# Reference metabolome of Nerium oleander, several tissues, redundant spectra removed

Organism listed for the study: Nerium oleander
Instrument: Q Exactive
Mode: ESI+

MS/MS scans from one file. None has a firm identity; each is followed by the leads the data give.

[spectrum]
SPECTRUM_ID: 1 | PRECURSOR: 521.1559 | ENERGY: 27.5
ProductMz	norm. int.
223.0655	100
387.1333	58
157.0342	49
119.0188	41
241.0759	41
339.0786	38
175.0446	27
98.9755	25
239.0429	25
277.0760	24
Candidate ion formulas, none certain: C22H30N2NaO9S+, score 0.10.

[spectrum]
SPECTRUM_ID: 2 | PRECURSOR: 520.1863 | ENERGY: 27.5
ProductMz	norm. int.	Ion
178.0704	100	C6H12NO5+
114.0549	84	C5H8NO2+
132.0652	54	C5H10NO3+
74.0241	44	C2H4NO2+
96.0445	36	C5H6NO+
160.0600	21	C6H10NO4+
86.0604	15	C4H8NO+
142.0495	11	C6H8NO3+
84.0447	10	C4H6NO+
97.0286	9	C5H5O2+
Tentative composition C18H34NO16+.

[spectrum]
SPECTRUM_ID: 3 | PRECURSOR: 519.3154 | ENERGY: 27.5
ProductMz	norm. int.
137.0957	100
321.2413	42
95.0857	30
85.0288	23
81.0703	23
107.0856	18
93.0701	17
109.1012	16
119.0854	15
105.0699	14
Candidate ion formulas, none certain: C26H47O10+, score 0.79. Top candidate: [M+H]+ of C26H46O10. If C26H47O10+: assigned ions: 321.2413 C20H33O3+, 137.0957 C9H13O+, 119.0854 C9H11+, 109.1012 C8H13+, 107.0856 C8H11+, 105.0699 C8H9+, 95.0857 C7H11+, 93.0701 C7H9+, 85.0288 C4H5O2+, 81.0703 C6H9+.

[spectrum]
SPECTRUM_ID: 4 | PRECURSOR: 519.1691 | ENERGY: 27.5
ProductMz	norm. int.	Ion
163.0385	100	C9H7O3+
135.0437	29	C8H7O2+
145.0280	18	C9H5O2+
117.0334	11	C8H5O+
89.0389	8	C7H5+
107.0496	4
Tentative composition C22H31O14+.
Chance of each structure for C22H30O14 [M+H]+: O=C(C=Cc1ccc(O)c(O)c1)OC1CC(O)(C(=O)OCC(O)C(O)C(O)C(O)CO)CC(O)C1O, p=14%; none of these, p=86%

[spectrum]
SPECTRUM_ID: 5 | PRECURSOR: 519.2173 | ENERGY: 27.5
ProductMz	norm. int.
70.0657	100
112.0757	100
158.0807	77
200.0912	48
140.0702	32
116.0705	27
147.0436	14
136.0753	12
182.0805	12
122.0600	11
Candidate ion formulas, none certain: C22H35N2O12+, score 0.74. If C22H35N2O12+: fragments: 200.0912 C9H14NO4+, 182.0805 C9H12NO3+, 158.0807 C7H12NO3+, 147.0436 C9H7O2+, 140.0702 C7H10NO2+, 136.0753 C8H10NO+, 122.0600 C7H8NO+, 116.0705 C5H10NO2+, 112.0757 C6H10NO+, 70.0657 C4H8N+.

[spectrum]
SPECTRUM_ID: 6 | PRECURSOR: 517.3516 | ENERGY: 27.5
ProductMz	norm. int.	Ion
107.0856	100	C8H11+
133.1008	56	C10H13+
471.3439	53
119.0853	43	C9H11+
93.0702	33	C7H9+
187.1479	32	C14H19+
145.1008	30	C11H13+
79.0544	29	C6H7+
121.1011	28	C9H13+
105.0698	26	C8H9+
Ion C31H49O6+, likely [M+H]+ of C31H48O6; structure open. Class: Prenol lipids.

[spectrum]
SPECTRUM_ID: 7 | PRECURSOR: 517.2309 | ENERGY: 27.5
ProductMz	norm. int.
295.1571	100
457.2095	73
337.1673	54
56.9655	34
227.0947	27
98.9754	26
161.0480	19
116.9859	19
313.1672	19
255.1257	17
Neutral losses: C2H4O2 to 457.2095, C6H12O6 to 337.1673.

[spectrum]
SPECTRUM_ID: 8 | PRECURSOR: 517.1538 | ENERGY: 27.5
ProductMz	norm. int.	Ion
163.0384	100	C9H7O3+
135.0437	21	C8H7O2+
145.0280	15	C9H5O2+
117.0334	9	C8H5O+
85.0287	8	C4H5O2+
89.0388	5	C7H5+
Tentatively O=C(C=Cc1ccc(OC2OC(CO)C(O)C(O)C2O)c(O)c1)OC1CC(O)(C(=O)O)CC(O)C1O or a related isomer (C22H28O14, [M+H]+).
Chance of each structure for C22H28O14 [M+H]+: O=C(C=Cc1ccc(OC2OC(CO)C(O)C(O)C2O)c(O)c1)OC1CC(O)(C(=O)O)CC(O)C1O, p=13%; 4-O-(4-O-glucopyranosylcaffeoyl)quinic acid, O=C(C=Cc1ccc(OC2OC(CO)C(O)C(O)C2O)c(O)c1)OC1C(O)CC(O)(C(=O)O)CC1O, p=6%; none of these, p=81%

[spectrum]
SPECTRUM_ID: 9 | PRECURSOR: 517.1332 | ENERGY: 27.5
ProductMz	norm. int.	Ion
163.0385	100	C9H7O3+
283.0591	55	C16H11O5+
237.0539	46	C15H9O3+
265.0485	32	C16H9O4+
241.0487	32	C14H9O4+
209.0592	27	C14H9O2+
135.0437	26	C8H7O2+
145.0281	19	C9H5O2+
137.0231	18	C7H5O3+
181.0642	13	C13H9O+
Tentatively Isochlorogenic acid A, O=C(C=Cc1ccc(O)c(O)c1)OC1CC(O)(C(=O)O)CC(OC(=O)C=Cc2ccc(O)c(O)c2)C1O or a related isomer (C25H24O12, [M+H]+).
Chance of each structure for C25H24O12 [M+H]+: O=C(C=Cc1ccc2c(c1)OC(=O)CC(c1ccc(O)c(O)c1)O2)OC1CC(O)(C(=O)O)CC(O)C1O (in silico), p=8%; Cynarin, O=C(C=Cc1ccc(O)c(O)c1)OC1CC(OC(=O)C=Cc2ccc(O)c(O)c2)(C(=O)O)CC(O)C1O, p=7%; 3,4-di-O-caffeoylquinic acid, O=C(C=Cc1ccc(O)c(O)c1)OC1CC(O)(C(=O)O)CC(O)C1OC(=O)C=Cc1ccc(O)c(O)c1, p=6%; Isochlorogenic acid A, O=C(C=Cc1ccc(O)c(O)c1)OC1CC(O)(C(=O)O)CC(OC(=O)C=Cc2ccc(O)c(O)c2)C1O, p=5%; none of these, p=74%

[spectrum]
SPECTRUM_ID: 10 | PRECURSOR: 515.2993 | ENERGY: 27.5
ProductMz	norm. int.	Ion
515.2990	100	precursor
455.2770	50
119.0856	21	C9H11+
105.0700	21	C8H9+
145.1008	19	C11H13+
159.1165	19	C12H15+
69.0705	18	C5H9+
81.0702	17	C6H9+
137.0231	15	C7H5O3+
131.0847	15	C10H11+
The ion is C30H43O7+.

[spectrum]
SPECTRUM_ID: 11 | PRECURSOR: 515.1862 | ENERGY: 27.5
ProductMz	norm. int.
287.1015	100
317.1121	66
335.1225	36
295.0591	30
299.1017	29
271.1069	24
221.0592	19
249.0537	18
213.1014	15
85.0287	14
Neutral losses: C6H12O6 to 335.1225. By mass alone: 85.0287 C4H5O2+.

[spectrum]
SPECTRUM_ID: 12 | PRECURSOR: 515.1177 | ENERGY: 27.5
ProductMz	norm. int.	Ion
323.0539	100	C18H11O6+
295.0591	64	C17H11O5+
287.1016	63
249.0538	60	C16H9O3+
221.0591	48	C15H9O2+
317.1121	33
277.0485	29	C17H9O4+
165.0694	14	C13H9+
267.0645	14	C16H11O4+
335.1225	13
Tentative composition C25H23O12+.

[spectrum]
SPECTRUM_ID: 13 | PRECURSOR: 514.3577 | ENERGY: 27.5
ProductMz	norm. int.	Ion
89.0600	100	C4H9O2+
195.1222	63	C8H19O5+
335.2782	50	C18H39O5+
133.0857	35	C6H13O3+
57.0705	18	C4H9+
71.0860	16	C5H11+
85.0287	13	C4H5O2+
85.1015	6	C6H13+
107.0705	6	C4H11O3+
81.0704	4
Tentative composition C24H52NO10+.

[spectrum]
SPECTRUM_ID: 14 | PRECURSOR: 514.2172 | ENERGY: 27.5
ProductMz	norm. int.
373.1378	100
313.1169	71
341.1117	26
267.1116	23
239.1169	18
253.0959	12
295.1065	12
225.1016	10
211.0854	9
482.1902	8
Unknown.

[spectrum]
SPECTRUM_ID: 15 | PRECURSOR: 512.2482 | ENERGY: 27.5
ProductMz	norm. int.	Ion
93.0701	100	C7H9+
121.1010	74	C9H13+
81.0703	47	C6H9+
95.0856	46	C7H11+
107.0855	44	C8H11+
105.0700	30	C8H9+
295.1528	29	C16H23O5+
123.1165	29	C9H15+
81.0338	28	C5H5O+
149.0958	28	C10H13O+
Tentative composition C25H38NO10+.

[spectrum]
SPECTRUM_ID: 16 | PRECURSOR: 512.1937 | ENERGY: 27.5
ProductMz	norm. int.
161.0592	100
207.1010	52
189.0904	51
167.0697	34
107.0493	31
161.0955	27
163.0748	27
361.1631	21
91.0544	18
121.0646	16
Candidate ion formulas, none certain: C24H34NO9S+, score 0.79. If C24H34NO9S+: fragments: 361.1631 C20H25O6+, 207.1010 C12H15O3+, 189.0904 C12H13O2+, 167.0697 C9H11O3+, 163.0748 C10H11O2+, 161.0955 C11H13O+, 161.0592 C10H9O2+, 121.0646 C8H9O+, 107.0493 C7H7O+, 91.0544 C7H7+.

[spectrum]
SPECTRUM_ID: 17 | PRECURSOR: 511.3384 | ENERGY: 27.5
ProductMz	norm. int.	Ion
511.3388	100	precursor
467.3484	16	C29H48NaO3+ (CO2 lost)
83.0497	2	C5H7O+
105.0702	2	C8H9+
93.0700	1	C7H9+
95.0854	1	C7H11+
107.0854	1	C8H11+
81.0702	1	C6H9+
119.0853	1	C9H11+
121.1017	1	C9H13+
[M+Na]+ of C30H48O5; probably euscaphic acid, CC1CCC2(C(=O)O)CCC3(C)C(=CCC4C5(C)CC(O)C(O)C(C)(C)C5CCC43C)C2C1(C)O or a near isomer.
Chance of each structure for C30H48O5 [M+Na]+: euscaphic acid, CC1CCC2(C(=O)O)CCC3(C)C(=CCC4C5(C)CC(O)C(O)C(C)(C)C5CCC43C)C2C1(C)O, p=48%; uncaric acid, CC1CCC2(C(=O)O)CCC3(C)C(=CCC4C5(C)CCC(O)C(C)(C)C5C(O)CC43C)C2C1(C)O, p=11%; arjunic acid, CC1(C)CCC2(C(=O)O)CCC3(C)C(=CCC4C5(C)CC(O)C(O)C(C)(C)C5CCC43C)C2C1O, p=11%; Asiatic Acid, CC1CCC2(C(=O)O)CCC3(C)C(=CCC4C5(C)CC(O)C(O)C(C)(CO)C5CCC43C)C2C1C, p=8%; none of these, p=22%

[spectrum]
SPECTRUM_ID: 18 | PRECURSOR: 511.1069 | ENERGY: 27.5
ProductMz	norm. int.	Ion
231.0279	100	C12H7O5+
319.0438	82	C15H11O8+
233.0436	78	C12H9O5+
259.0226	61	C13H7O6+
511.1064	44	precursor
205.0491	34	C11H9O4+
301.0336	23	C15H9O7+
83.0495	21	C5H7O+
203.0332	21	C11H7O4+
229.0485	19	C13H9O4+
Tentative composition C22H23O14+.

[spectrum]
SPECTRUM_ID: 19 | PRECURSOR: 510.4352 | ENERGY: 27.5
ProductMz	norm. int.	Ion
89.0600	100
57.0704	41	C4H9+
133.0856	25
71.0860	22	C5H11+
283.1743	19	C12H27O7+
177.1110	16
493.4058	15
102.9495	11
69.9803	9
Tentatively CCCCCCCCCCCCCCCOCCOCCOCCOCCOCCOCCO or a related isomer (C27H56O7, [M+NH4]+).
Chance of each structure for C27H56O7 [M+NH4]+: CCCCCCCCCCCCCCCOCCOCCOCCOCCOCCOCCO, p=57%; none of these, p=43%

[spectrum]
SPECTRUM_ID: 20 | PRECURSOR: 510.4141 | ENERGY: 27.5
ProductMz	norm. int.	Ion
109.1012	100	C8H13+
67.0548	43	C5H7+
81.0703	16	C6H9+
107.0857	15	C8H11+
95.0857	12	C7H11+
119.0855	11	C9H11+
135.1164	10	C10H15+
105.0701	9	C8H9+
93.0701	9	C7H9+
441.3716	9
Tentative composition C30H56NO5+.

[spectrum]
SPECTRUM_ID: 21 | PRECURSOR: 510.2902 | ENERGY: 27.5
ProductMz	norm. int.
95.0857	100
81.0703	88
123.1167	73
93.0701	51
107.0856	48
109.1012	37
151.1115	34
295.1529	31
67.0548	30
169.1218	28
By mass alone: 169.1218 C10H17O2+, 151.1115 C10H15O+, 123.1167 C9H15+, 109.1012 C8H13+, 107.0856 C8H11+, 95.0857 C7H11+, 93.0701 C7H9+, 81.0703 C6H9+.

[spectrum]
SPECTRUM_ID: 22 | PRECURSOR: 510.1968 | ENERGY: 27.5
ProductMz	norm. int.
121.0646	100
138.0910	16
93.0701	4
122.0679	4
Candidate ion formulas, none certain: C24H32NO11+, score 0.73. Top candidate: [M+NH4]+ of C24H28O11. If C24H32NO11+: main product ions: 121.0646 C8H9O+, 93.0701 C7H9+.

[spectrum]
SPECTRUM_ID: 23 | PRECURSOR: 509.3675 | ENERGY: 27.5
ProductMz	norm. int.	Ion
81.0703	100	C6H9+
95.0857	88	C7H11+
69.0704	62	C5H9+
109.1012	45	C8H13+
93.0701	44	C7H9+
107.0856	43	C8H11+
293.2825	41
83.0859	37	C6H11+
123.1167	36	C9H15+
67.0548	30	C5H7+
Tentative composition C26H53O9+.

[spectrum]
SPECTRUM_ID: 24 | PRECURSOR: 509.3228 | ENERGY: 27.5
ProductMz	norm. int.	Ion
509.3223	100	precursor
81.0703	5	C6H9+
95.0857	4	C7H11+
69.0705	2	C5H9+
92.0865	2
109.1012	2	C8H13+
465.3320	2	C29H46NaO3+ (CO2 lost)
93.0701	2	C7H9+
67.0548	2	C5H7+
79.0545	2	C6H7+
Tentative composition C30H46NaO5+.

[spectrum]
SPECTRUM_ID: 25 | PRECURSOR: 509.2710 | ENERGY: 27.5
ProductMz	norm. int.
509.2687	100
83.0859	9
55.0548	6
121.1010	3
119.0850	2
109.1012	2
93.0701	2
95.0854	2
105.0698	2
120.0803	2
By mass alone: 121.1010 C9H13+, 120.0803 C8H10N+, 119.0850 C9H11+, 109.1012 C8H13+, 105.0698 C8H9+, 95.0854 C7H11+, 93.0701 C7H9+, 83.0859 C6H11+.

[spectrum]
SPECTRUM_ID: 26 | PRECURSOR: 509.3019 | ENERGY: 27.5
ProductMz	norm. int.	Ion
509.3006	100	precursor
93.0700	7	C7H9+
95.0857	7	C7H11+
81.0700	6	C6H9+
67.0549	6	C5H7+
107.0854	5	C8H11+
105.0695	4	C8H9+
79.0544	3	C6H7+
121.1011	3	C9H13+
320.9303	3
Tentative composition C30H46KO4+.

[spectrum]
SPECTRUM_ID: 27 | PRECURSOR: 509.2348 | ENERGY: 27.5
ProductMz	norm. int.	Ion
509.2344	100	precursor
81.0703	31	C6H9+
465.2447	25	C23H38NaO8+ (CO2 lost)
95.0858	23	C7H11+
93.0702	18	C7H9+
69.0705	16	C5H9+
109.1014	14	C8H13+
107.0856	13	C8H11+
149.1324	11	C11H17+
121.1009	11	C9H13+
Tentative composition C24H38NaO10+.

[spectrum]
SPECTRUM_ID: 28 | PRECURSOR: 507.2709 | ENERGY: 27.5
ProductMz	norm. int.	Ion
335.2569	100	C21H35O3+
98.9843	88	H4O4P+
67.0548	83	C5H7+
81.0702	67	C6H9+
93.0701	63	C7H9+
79.0546	58	C6H7+
95.0857	55	C7H11+
91.0544	33	C7H7+
107.0856	30	C8H11+
55.0549	29	C4H7+
Probably LPG 18:3, C24H43O9P, as [M+H]+.

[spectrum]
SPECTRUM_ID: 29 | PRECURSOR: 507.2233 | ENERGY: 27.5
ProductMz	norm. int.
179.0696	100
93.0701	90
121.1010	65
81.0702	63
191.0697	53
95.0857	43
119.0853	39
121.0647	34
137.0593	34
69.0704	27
Candidate ion formulas, none certain: C26H35O10+, score 0.25. By mass alone: 121.1010 C9H13+, 121.0647 C8H9O+, 119.0853 C9H11+, 95.0857 C7H11+, 93.0701 C7H9+, 81.0702 C6H9+, 69.0704 C5H9+.

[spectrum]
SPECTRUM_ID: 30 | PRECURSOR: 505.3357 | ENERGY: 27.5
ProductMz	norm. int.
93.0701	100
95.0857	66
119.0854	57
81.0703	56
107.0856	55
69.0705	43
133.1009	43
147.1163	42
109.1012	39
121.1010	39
Candidate ion formulas, none certain: C26H49O9+, score 0.66. Top candidate: [M+H]+ of C26H48O9. If C26H49O9+: main product ions: 147.1163 C11H15+, 133.1009 C10H13+, 121.1010 C9H13+, 119.0854 C9H11+, 109.1012 C8H13+, 107.0856 C8H11+, 95.0857 C7H11+, 93.0701 C7H9+, 81.0703 C6H9+, 69.0705 C5H9+.
